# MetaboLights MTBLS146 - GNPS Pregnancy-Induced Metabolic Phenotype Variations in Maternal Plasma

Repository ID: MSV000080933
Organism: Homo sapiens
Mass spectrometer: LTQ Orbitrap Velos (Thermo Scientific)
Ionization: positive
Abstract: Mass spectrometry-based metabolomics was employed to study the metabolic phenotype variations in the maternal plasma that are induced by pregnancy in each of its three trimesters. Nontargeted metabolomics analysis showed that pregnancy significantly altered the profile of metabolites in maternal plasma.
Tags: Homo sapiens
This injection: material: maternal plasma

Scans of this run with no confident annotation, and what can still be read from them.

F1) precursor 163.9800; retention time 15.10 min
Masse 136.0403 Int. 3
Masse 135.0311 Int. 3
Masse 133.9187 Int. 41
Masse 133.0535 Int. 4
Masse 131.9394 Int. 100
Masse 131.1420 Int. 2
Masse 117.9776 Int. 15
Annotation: Likely inorganic or metal-containing ion. This scan alone may not settle the call.

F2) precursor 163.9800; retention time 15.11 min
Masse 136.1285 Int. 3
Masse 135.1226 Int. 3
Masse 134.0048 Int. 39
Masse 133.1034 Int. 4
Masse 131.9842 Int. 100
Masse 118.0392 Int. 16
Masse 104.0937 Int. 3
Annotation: Likely inorganic or metal-containing ion. This scan alone may not settle the call.

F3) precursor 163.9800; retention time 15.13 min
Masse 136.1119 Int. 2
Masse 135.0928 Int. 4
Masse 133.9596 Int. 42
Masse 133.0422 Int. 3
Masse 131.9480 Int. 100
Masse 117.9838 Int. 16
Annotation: Likely inorganic or metal-containing ion. This scan alone may not settle the call.

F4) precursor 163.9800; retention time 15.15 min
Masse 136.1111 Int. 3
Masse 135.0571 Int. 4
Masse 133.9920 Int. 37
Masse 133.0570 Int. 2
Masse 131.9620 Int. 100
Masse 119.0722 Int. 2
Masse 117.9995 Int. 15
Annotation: Likely inorganic or metal-containing ion. This scan alone may not settle the call.

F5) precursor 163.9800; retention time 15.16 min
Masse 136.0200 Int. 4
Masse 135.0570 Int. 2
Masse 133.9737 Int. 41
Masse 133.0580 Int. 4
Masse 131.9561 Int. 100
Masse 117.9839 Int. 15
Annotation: Likely inorganic or metal-containing ion. This scan alone may not settle the call.

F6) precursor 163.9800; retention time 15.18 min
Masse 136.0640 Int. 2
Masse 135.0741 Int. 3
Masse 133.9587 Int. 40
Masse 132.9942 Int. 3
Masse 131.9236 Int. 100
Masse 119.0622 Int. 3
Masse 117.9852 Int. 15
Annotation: Likely inorganic or metal-containing ion. This scan alone may not settle the call.

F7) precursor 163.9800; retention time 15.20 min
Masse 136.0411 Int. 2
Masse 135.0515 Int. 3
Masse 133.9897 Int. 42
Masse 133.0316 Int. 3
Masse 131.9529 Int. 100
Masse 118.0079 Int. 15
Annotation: Reads as iron adduct ion (FeC6H6NO+). This scan alone may not settle the call.

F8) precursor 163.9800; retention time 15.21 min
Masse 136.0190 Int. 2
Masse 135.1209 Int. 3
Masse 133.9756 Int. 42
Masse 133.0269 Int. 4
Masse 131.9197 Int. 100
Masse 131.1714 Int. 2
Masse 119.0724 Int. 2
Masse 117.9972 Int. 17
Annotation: Likely inorganic or metal-containing ion. This scan alone may not settle the call.

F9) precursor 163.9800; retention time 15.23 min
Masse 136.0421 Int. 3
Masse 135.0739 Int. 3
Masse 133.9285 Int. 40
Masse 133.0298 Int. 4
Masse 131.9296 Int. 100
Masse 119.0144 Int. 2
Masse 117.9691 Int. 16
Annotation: Likely inorganic or metal-containing ion.

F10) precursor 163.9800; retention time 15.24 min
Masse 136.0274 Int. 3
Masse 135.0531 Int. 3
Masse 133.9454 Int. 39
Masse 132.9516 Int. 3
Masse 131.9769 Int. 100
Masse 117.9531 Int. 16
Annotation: Likely inorganic or metal-containing ion. This scan alone may not settle the call.

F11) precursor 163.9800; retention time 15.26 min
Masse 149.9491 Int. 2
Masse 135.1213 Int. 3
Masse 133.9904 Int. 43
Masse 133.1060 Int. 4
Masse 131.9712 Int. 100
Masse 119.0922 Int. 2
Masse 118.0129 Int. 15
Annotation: Likely inorganic or metal-containing ion. This scan alone may not settle the call.

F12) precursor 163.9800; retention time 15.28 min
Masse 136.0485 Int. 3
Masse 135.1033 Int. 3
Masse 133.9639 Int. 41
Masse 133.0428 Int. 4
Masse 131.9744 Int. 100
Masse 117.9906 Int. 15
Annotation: Likely inorganic or metal-containing ion. This scan alone may not settle the call.

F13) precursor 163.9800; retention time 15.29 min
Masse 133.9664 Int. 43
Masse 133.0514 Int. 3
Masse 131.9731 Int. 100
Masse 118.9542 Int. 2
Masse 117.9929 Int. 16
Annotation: Likely inorganic or metal-containing ion. This scan alone may not settle the call.

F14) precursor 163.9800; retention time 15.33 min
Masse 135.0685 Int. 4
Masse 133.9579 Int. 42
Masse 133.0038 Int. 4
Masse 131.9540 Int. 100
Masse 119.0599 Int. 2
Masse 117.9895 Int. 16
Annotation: Likely inorganic or metal-containing ion. This scan alone may not settle the call.

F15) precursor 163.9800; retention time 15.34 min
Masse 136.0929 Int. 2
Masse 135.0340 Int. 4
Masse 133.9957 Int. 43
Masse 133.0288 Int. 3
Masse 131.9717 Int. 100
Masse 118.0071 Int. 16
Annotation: Likely inorganic or metal-containing ion. This scan alone may not settle the call.
